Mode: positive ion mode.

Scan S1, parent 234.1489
'57.0219','5';'91.8881','10';'91.8907','8';'148.0759','18' C9H10NO+ (loss of C5H10O);'158.9767','5';'176.1073','18' C11H14NO+ (loss of C3H6O);'192.1018','7' C11H14NO2+ (loss of C3H6);'192.1385','18' C12H18NO+ (loss of C2H2O);
'216.1384','23' C14H18NO+ (loss of H2O);'234.1488','100' C14H20NO2+ (precursor)
Annotation?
Ion formula C14H20NO2+; adduct and structure open. This scan alone may not settle the call. It comes off at 181 s.

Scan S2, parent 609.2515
'91.8894','13';'126.0225','26' C2H8NO3S+;'209.1326','100';'210.1365','19';'333.2216','21';'334.2255','9';'351.2328','15';'352.2345','10';
'476.2482','22';'487.1964','8' C22H35N2O6S2+
Annotation?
Ion formula probably C26H45N2O10S2+. This scan alone may not settle the call. It comes off at 184 s.
Structure candidates for C26H41NO10S2 [M+NH4]+, most likely first: CC(CCC(=O)NCCS(=O)(=O)O)C1CCC2C3C(=O)CC4CC(=O)CCC4(C)C3CC(OS(=O)(=O)O)C12C (in silico): 7%; CC(CCC(=O)NCCS(=O)(=O)O)C1CCC2C3C(OS(=O)(=O)O)CC4=CC(=O)CCC4(C)C3CC(O)C12C (in silico): 3%; other: 90%

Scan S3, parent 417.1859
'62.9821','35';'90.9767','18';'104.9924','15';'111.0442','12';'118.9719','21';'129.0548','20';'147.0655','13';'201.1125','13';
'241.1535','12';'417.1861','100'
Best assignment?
Losses from the precursor: C6H8O6 to 241.1535. Formula: undetermined. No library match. It comes off at 257 s.

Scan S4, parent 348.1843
'70.0654','26' C4H8N+;'86.0965','20' C5H12N+;'109.1014','83' C8H13+;'116.0708','100' C5H10NO2+;'122.0272','18' C3H8NO2S+;'136.0763','18' C8H10NO+;'137.0965','42' C9H13O+;'155.1067','31' C9H15O2+;
'223.1693','42' C14H23O2+;'348.1829','18' C16H30NO5S+ (precursor)
Which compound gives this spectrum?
Ion formula probably C16H30NO5S+. It comes off at 166 s.

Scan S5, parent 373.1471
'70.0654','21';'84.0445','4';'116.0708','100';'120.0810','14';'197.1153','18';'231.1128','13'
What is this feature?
Losses from the precursor: C6H8O6 to 197.1153. Fragments with one fitting formula: 120.0810 C8H10N+, 116.0708 C5H10NO2+, 70.0654 C4H8N+. Possible markers: 70.0654 (proline immonium). Formula: undetermined. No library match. It comes off at 169 s.

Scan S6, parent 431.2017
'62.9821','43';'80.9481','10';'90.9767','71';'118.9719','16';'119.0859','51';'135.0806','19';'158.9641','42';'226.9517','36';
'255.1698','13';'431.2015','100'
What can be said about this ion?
Losses from the precursor: C6H8O6 to 255.1698. Fragments with one fitting formula: 119.0859 C9H11+. Formula: undetermined. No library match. It comes off at 277 s.

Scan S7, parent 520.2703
'113.0507','7';'128.0181','11';'145.0246','7';'148.0042','100' C2H7NNaO3S+;'184.1393','8';'368.8425','8';'380.7286','8';'382.9266','9';
'395.2560','19' C24H36NaO3+;'465.4762','8'
Annotation?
Ion formula probably C26H43NNaO6S+. It comes off at 209 s.

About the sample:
Organism: Mus musculus
Instrument: Q Exactive
Study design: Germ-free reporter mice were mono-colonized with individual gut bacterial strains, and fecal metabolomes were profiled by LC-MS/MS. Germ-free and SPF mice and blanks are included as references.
Material: feces
Project: Mono-Colonized GF Reporter Mice
